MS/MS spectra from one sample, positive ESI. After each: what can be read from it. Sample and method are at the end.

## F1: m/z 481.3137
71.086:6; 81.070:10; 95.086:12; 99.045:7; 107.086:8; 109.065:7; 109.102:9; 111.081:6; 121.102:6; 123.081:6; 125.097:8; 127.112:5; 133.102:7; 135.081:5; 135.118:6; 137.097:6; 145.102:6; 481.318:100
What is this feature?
Tentative composition C27H45O7+. This scan alone may not settle the call. RT = 4.2 min.
Peak formulas, by exact mass: 481.318 = C27H45O7+ precursor; 145.102 = C11H13+; 137.097 = C9H13O+; 135.118 = C10H15+; 135.081 = C9H11O+; 133.102 = C10H13+; 127.112 = C8H15O+; 125.097 = C8H13O+; 123.081 = C8H11O+; 121.102 = C9H13+; 111.081 = C7H11O+; 109.102 = C8H13+; 109.065 = C7H9O+; 107.086 = C8H11+; 99.045 = C5H7O2+; 95.086 = C7H11+; 81.070 = C6H9+; 71.086 = C5H11+

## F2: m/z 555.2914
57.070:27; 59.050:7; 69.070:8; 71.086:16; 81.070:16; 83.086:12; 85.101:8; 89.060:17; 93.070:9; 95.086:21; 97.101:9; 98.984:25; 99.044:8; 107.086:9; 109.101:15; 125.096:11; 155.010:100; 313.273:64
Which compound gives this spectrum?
Likely the lipid LPI 16:0 (C25H49O12P, [M+H-H2O]+). This scan alone may not settle the call. RT = 4.3 min.
Peak formulas, by exact mass: 313.273 = C19H37O3+; 155.010 = C3H8O5P+; 125.096 = C8H13O+; 109.101 = C8H13+; 107.086 = C8H11+; 99.044 = C5H7O2+; 98.984 = H4O4P+; 97.101 = C7H13+; 95.086 = C7H11+; 93.070 = C7H9+; 89.060 = C4H9O2+; 85.101 = C6H13+; 83.086 = C6H11+; 81.070 = C6H9+; 71.086 = C5H11+; 69.070 = C5H9+; 59.050 = C3H7O+; 57.070 = C4H9+

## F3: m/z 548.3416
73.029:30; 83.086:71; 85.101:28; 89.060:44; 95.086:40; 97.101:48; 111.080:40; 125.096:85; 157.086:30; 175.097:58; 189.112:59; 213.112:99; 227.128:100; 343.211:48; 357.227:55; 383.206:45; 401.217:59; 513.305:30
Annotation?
Tentatively CCCCCCCC(=O)OCC(COC(=O)CCC(=O)OC(C)CC(=O)O)OC(=O)CCCCCCC or a related isomer (C27H46O10, [M+NH4]+). RT = 4.3 min.
Peak formulas, by exact mass: 513.305 = C27H45O9+; 401.217 = C20H33O8+; 357.227 = C19H33O6+; 343.211 = C18H31O6+; 227.128 = C12H19O4+; 213.112 = C11H17O4+; 189.112 = C9H17O4+; 175.097 = C8H15O4+; 157.086 = C8H13O3+; 125.096 = C8H13O+; 111.080 = C7H11O+; 97.101 = C7H13+; 95.086 = C7H11+; 89.060 = C4H9O2+; 85.101 = C6H13+; 83.086 = C6H11+; 73.029 = C3H5O2+

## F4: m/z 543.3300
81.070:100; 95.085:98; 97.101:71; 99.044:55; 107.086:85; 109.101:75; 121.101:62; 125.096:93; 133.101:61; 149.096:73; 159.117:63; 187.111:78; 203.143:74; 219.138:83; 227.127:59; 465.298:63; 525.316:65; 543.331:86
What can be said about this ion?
Tentative composition C30H48NaO7+. This ion alone may not settle the call. RT = 4.4 min.
Peak formulas, by exact mass: 543.331 = C30H48NaO7+ precursor; 525.316 = C30H46NaO6+; 227.127 = C12H19O4+; 219.138 = C14H19O2+; 203.143 = C14H19O+; 187.111 = C13H15O+; 159.117 = C12H15+; 149.096 = C10H13O+; 133.101 = C10H13+; 125.096 = C8H13O+; 121.101 = C9H13+; 109.101 = C8H13+; 107.086 = C8H11+; 99.044 = C5H7O2+; 97.101 = C7H13+; 95.085 = C7H11+; 81.070 = C6H9+

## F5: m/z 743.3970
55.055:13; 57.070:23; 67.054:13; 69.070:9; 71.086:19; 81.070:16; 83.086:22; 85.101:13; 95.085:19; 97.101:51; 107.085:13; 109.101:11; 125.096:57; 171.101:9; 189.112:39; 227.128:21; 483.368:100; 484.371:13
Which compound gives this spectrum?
A weak lead: PI 25:1;O2, C34H63O15P, [M+H]+. RT = 4.7 min.
Peak formulas, by exact mass: 483.368 = C28H51O6+; 227.128 = C12H19O4+; 189.112 = C9H17O4+; 171.101 = C9H15O3+; 125.096 = C8H13O+; 109.101 = C8H13+; 107.085 = C8H11+; 97.101 = C7H13+; 95.085 = C7H11+; 85.101 = C6H13+; 83.086 = C6H11+; 81.070 = C6H9+; 71.086 = C5H11+; 69.070 = C5H9+; 67.054 = C5H7+; 57.070 = C4H9+; 55.055 = C4H7+

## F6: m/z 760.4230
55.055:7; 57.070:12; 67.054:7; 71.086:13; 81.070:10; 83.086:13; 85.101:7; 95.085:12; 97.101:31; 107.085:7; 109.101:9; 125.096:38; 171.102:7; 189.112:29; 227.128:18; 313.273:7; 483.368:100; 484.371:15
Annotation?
Tentative composition C34H67NO15P+. This ion alone may not settle the call. RT = 4.7 min.
Peak formulas, by exact mass: 483.368 = C28H51O6+; 313.273 = C19H37O3+; 227.128 = C12H19O4+; 189.112 = C9H17O4+; 171.102 = C9H15O3+; 125.096 = C8H13O+; 109.101 = C8H13+; 107.085 = C8H11+; 97.101 = C7H13+; 95.085 = C7H11+; 85.101 = C6H13+; 83.086 = C6H11+; 81.070 = C6H9+; 71.086 = C5H11+; 67.054 = C5H7+; 57.070 = C4H9+; 55.055 = C4H7+

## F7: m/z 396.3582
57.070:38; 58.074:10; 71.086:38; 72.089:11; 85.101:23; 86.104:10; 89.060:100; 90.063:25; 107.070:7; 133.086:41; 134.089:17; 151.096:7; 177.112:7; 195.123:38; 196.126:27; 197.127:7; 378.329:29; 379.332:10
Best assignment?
Low-mass fragments fit 151.096 C6H15O4+, 133.086 C6H13O3+, 107.070 C4H11O3+, 89.060 C4H9O2+, 85.101 C6H13+, 71.086 C5H11+, 57.070 C4H9+. Commonly read as 133.086 (polyethylene glycol unit), 89.060 (polyethylene glycol unit), though other structures fit. RT = 5.0 min

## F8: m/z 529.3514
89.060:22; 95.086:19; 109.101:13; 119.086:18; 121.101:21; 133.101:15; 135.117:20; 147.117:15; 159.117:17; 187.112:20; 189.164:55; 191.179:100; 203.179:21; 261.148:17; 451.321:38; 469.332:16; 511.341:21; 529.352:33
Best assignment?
Tentative composition C32H49O6+. This ion alone may not settle the call. RT = 5.1 min.
Peak formulas, by exact mass: 529.352 = C32H49O6+ precursor; 511.341 = C32H47O5+; 469.332 = C30H45O4+; 451.321 = C30H43O3+; 261.148 = C16H21O3+; 203.179 = C15H23+; 191.179 = C14H23+; 189.164 = C14H21+; 187.112 = C13H15O+; 159.117 = C12H15+; 147.117 = C11H15+; 135.117 = C10H15+; 133.101 = C10H13+; 121.101 = C9H13+; 119.086 = C9H11+; 109.101 = C8H13+; 95.086 = C7H11+

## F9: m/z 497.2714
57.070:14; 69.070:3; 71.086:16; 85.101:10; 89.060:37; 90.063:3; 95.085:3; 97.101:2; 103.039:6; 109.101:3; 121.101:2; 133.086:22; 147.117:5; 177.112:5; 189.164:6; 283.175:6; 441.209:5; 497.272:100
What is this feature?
C24H42NaO9+; most likely C24H42O9 as [M+Na]+. No structure assigned. RT = 5.1 min.
Peak formulas, by exact mass: 497.272 = C24H42NaO9+ precursor; 441.209 = C20H34NaO9+; 283.175 = C12H27O7+; 189.164 = C14H21+; 177.112 = C8H17O4+; 147.117 = C11H15+; 133.086 = C6H13O3+; 121.101 = C9H13+; 109.101 = C8H13+; 103.039 = C4H7O3+; 97.101 = C7H13+; 95.085 = C7H11+; 89.060 = C4H9O2+; 85.101 = C6H13+; 71.086 = C5H11+; 69.070 = C5H9+; 57.070 = C4H9+

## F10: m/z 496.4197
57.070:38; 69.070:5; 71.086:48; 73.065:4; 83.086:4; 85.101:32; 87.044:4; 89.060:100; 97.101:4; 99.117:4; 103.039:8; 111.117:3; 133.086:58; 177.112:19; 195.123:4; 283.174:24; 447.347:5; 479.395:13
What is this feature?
Tentatively 3,6,9,12,15,18-Hexaoxadotriacontan-1-ol, CCCCCCCCCCCCCCOCCOCCOCCOCCOCCOCCO or a related isomer (C26H54O7, [M+NH4]+). Class: Organooxygen compounds. RT = 5.2 min.
Peak formulas, by exact mass: 479.395 = C26H55O7+; 283.174 = C12H27O7+; 103.039 = C4H7O3+; 97.101 = C7H13+; 87.044 = C4H7O2+; 85.101 = C6H13+; 71.086 = C5H11+; 69.070 = C5H9+; 57.070 = C4H9+
Chance of each structure for C26H54O7 [M+NH4]+: 3,6,9,12,15,18-Hexaoxadotriacontan-1-ol, CCCCCCCCCCCCCCOCCOCCOCCOCCOCCOCCO 58%; other 42%

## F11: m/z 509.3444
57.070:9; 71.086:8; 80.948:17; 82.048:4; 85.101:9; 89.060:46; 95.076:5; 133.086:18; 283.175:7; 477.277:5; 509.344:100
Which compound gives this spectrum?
Tentative composition C27H50NaO7+. RT = 5.6 min.
Peak formulas, by exact mass: 509.344 = C27H50NaO7+ precursor; 283.175 = C12H27O7+; 85.101 = C6H13+; 71.086 = C5H11+; 57.070 = C4H9+

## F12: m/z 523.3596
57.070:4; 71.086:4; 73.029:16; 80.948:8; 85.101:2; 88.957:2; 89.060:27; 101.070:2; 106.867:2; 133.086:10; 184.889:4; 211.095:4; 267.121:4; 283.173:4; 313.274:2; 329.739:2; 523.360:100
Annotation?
Tentative composition C28H52NaO7+. RT = 5.7 min.
Peak formulas, by exact mass: 523.360 = C28H52NaO7+ precursor; 313.274 = C19H37O3+; 267.121 = C12H20NaO5+; 211.095 = C9H16NaO4+; 85.101 = C6H13+; 73.029 = C3H5O2+; 71.086 = C5H11+; 57.070 = C4H9+

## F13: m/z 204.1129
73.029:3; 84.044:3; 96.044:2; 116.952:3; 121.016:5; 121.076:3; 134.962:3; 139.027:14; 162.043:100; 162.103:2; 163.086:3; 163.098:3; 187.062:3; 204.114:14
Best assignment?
Tentative composition C11H14N3O+. This spectrum alone may not be enough to confirm it. Some main peaks are unassigned, so the spectrum may be mixed. RT = 6.7 min

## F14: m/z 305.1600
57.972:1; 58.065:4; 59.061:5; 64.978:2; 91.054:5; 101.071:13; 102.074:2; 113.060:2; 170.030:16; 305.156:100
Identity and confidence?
Low-mass fragments fit 113.060 C6H9O2+, 101.071 C4H9N2O+, 91.054 C7H7+, 59.061 C2H7N2+, 58.065 C3H8N+. Commonly read as 91.054 (benzyl or tropylium), though other structures fit. RT = 7.1 min

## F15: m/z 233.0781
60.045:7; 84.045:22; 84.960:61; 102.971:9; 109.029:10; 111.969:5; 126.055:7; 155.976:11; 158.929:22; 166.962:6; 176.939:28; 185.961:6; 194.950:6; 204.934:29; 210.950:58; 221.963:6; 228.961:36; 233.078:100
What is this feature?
Ion formula C11H14NaO4+; adduct and structure open. This ion alone may not settle the call. Some main peaks are unassigned, so the spectrum may be mixed. RT = 8.5 min

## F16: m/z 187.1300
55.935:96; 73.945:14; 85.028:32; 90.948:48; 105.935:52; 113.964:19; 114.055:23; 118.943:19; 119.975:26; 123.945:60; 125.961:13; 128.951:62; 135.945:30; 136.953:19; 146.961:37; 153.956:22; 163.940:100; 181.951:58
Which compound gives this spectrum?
Low-mass fragments fit 114.055 C5H8NO2+. RT = 9.1 min

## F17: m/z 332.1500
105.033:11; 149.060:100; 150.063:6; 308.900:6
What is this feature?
[M+NH4]+ of C18H18O5, probably Diethylene glycol dibenzoate, O=C(OCCOCCOC(=O)c1ccccc1)c1ccccc1. Class: Benzene and substituted derivatives. RT = 9.2 min.
Peak formulas, by exact mass: 149.060 = C9H9O2+; 105.033 = C7H5O+ benzoyl
Chance of each structure for C18H18O5 [M+NH4]+: Diethylene glycol dibenzoate, O=C(OCCOCCOC(=O)c1ccccc1)c1ccccc1 75%; other 25%

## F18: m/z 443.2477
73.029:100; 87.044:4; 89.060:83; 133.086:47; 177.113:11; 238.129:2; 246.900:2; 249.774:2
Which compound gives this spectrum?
C19H39O11+; most likely C19H38O11 as [M+H]+. No structure assigned. RT = 9.2 min.
Peak formulas, by exact mass: 177.113 = C8H17O4+; 133.086 = C6H13O3+; 89.060 = C4H9O2+; 73.029 = C3H5O2+
Chance of each structure for C19H38O11 [M+H]+: O=COCCOCCOCCOCCOCCOCCOCCOCCOCCO (in silico) 17%; O=C(O)CCOCCOCCOCCOCCOCCOCCOCCOCCO 5%; other 78%

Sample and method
Source given for the study: environmental samples
Instrument: Q Exactive
Preparation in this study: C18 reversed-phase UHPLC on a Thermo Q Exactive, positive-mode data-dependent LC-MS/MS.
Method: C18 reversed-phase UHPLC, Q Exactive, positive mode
Project: EMP 500 Metabolomics
MassIVE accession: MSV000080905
